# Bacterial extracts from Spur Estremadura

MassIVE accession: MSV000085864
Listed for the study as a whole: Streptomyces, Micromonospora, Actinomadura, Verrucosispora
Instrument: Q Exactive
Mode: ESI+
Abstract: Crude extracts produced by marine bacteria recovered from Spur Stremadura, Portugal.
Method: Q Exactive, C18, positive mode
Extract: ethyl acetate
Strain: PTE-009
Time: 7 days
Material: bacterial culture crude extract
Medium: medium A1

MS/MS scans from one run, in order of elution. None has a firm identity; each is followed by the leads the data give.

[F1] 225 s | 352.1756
87.0445 (100, C4H7O2+), 91.0546 (13, C7H7+), 130.0862 (4, C6H12NO2+), 163.0752 (58, C10H11O2+), 201.1234 (5), 216.1227 (25, C10H18NO4+), 292.1540 (13, C16H22NO4+), 352.1748 (26, precursor)
ID: C18H26NO6+; most likely C18H25NO6 as [M+H]+. No structure assigned.
Chance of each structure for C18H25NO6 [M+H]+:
CC(=O)OCCN(CCOC(C)=O)CCOC(=O)Cc1ccccc1 (in silico) (0.21)
not listed (0.79)

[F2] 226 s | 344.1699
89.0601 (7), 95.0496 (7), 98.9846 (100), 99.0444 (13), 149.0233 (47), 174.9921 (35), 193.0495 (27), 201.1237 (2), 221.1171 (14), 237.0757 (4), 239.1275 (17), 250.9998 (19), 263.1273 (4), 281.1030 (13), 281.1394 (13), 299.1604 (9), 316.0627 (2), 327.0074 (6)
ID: Tentative composition C16H26NO7+. Much of the strong signal is not assigned to this ion.

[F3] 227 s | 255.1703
100.0397 (16, C4H6NO2+), 168.1017 (18, C9H14NO2+), 185.1284 (100, C9H17N2O2+), 213.9227 (3), 255.1701 (27, precursor)
ID: Tentative composition C13H23N2O3+. A better scan would help confirm this.

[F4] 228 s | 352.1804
84.0813 (15, C5H10N+), 87.0445 (66, C4H7O2+), 91.0547 (44, C7H7+), 100.0397 (10, C4H6NO2+), 102.0917 (30, C5H12NO+), 130.0859 (3), 137.1074 (3), 138.0912 (3), 154.0864 (8, C8H12NO2+), 163.0752 (36, C10H11O2+), 165.1021 (9), 183.1130 (2), 201.1232 (100), 216.1228 (16, C10H18NO4+), 220.1331 (15, C13H18NO2+), 237.1595 (2), 292.1540 (10, C16H22NO4+), 319.1649 (38)
ID: C18H26NO6+; most likely C18H25NO6 as [M+H]+. No structure assigned. A better scan would help confirm this.
Chance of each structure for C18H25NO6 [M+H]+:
CC(=O)OCCN(CCOC(C)=O)CCOC(=O)Cc1ccccc1 (in silico) (0.14)
not listed (0.86)

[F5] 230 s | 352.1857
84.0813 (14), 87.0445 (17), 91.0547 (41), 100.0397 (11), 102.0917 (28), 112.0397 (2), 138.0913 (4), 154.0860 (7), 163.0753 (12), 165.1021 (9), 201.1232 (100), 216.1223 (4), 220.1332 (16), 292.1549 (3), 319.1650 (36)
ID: Small ions: 87.0445 C4H7O2+, 84.0813 C5H10N+. Tentative formulas, best first: C17H26N3O5+ (100% of fragment height).

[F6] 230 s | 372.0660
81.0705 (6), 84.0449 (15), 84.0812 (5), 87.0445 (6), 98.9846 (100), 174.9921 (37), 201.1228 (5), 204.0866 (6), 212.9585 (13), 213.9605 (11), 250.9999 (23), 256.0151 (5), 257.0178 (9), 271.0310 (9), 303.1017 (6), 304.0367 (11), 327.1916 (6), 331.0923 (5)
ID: Small ions: 87.0445 C4H7O2+, 84.0812 C5H10N+.

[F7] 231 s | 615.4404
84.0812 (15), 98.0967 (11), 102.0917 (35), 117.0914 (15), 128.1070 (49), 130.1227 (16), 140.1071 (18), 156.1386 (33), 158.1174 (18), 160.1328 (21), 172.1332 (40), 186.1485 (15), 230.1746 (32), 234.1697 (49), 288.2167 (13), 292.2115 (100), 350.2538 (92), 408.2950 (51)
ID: Small ions: 98.0967 C6H12N+, 84.0812 C5H10N+.

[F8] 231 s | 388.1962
89.0602 (28, C4H9O2+), 149.0233 (100, C8H5O3+), 237.0755 (25), 343.1378 (3)
ID: C18H30NO8+; most likely C18H26O8 as [M+NH4]+. No structure assigned.

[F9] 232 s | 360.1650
89.0601 (32, C4H9O2+), 149.0231 (100, C8H5O3+), 237.0753 (14)
ID: [M+NH4]+ of C16H22O8; a weak lead is bis[2-(2-hydroxyethoxy)ethyl] benzene-1,2-dicarboxylate, O=C(OCCOCCO)c1ccccc1C(=O)OCCOCCO or something close to it. Class: Benzene and substituted derivatives.
Chance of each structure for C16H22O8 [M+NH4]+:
bis[2-(2-hydroxyethoxy)ethyl] benzene-1,2-dicarboxylate, O=C(OCCOCCO)c1ccccc1C(=O)OCCOCCO (0.30)
not listed (0.70)

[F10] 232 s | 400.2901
75.0446 (58, C3H7O2+), 91.0394 (8, C3H7O3+), 97.0652 (21, C6H9O+), 99.0808 (30, C6H11O+), 113.0599 (35, C6H9O2+), 115.0756 (77, C6H11O2+), 117.0912 (25, C6H13O2+), 131.0702 (4), 133.0859 (100, C6H13O3+), 173.1171 (58, C9H17O3+), 175.1328 (4), 191.1276 (67, C9H19O4+), 231.1585 (4), 249.1694 (23), 267.1801 (6, C12H27O6+), 307.2109 (9, C15H31O6+), 325.2216 (7, C15H33O7+), 383.2635 (71, C18H39O8+)
ID: C18H42NO8+; most likely C18H38O8 as [M+NH4]+. No structure assigned.

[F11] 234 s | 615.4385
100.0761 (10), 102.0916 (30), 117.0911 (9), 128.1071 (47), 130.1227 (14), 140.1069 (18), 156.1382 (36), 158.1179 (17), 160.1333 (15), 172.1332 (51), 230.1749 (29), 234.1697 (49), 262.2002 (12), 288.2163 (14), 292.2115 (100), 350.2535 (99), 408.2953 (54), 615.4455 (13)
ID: No annotation.

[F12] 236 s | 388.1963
89.0602 (29, C4H9O2+), 149.0233 (100, C8H5O3+), 237.0756 (24), 343.1391 (3)
ID: C18H30NO8+; most likely C18H26O8 as [M+NH4]+. No structure assigned.

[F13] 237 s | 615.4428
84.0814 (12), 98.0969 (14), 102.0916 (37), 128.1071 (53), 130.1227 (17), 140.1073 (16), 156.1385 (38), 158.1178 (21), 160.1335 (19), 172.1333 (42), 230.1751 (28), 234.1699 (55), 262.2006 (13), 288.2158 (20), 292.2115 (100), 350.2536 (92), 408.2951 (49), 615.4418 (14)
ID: Small ions: 98.0969 C6H12N+, 84.0814 C5H10N+.

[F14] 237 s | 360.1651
89.0601 (31, C4H9O2+), 149.0232 (100, C8H5O3+), 237.0754 (14)
ID: [M+NH4]+ of C16H22O8; a weak lead is bis[2-(2-hydroxyethoxy)ethyl] benzene-1,2-dicarboxylate, O=C(OCCOCCO)c1ccccc1C(=O)OCCOCCO or something close to it. Class: Benzene and substituted derivatives.
Chance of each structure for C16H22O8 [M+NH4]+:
bis[2-(2-hydroxyethoxy)ethyl] benzene-1,2-dicarboxylate, O=C(OCCOCCO)c1ccccc1C(=O)OCCOCCO (0.30)
not listed (0.70)

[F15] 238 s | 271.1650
84.0449 (2), 84.0813 (22, C5H10N+), 100.0396 (30, C4H6NO2+), 112.0395 (7, C5H6NO2+), 120.0808 (3), 122.0965 (5, C8H12N+), 137.1072 (9, C8H13N2+), 138.0912 (10, C8H12NO+), 140.0705 (4), 154.0861 (17, C8H12NO2+), 165.1021 (40, C9H13N2O+), 168.1017 (2), 183.1127 (6, C9H15N2O2+), 201.1232 (100, C9H17N2O3+), 271.1648 (15, precursor)
ID: C13H23N2O4+; most likely C13H22N2O4 as [M+H]+. No structure assigned.
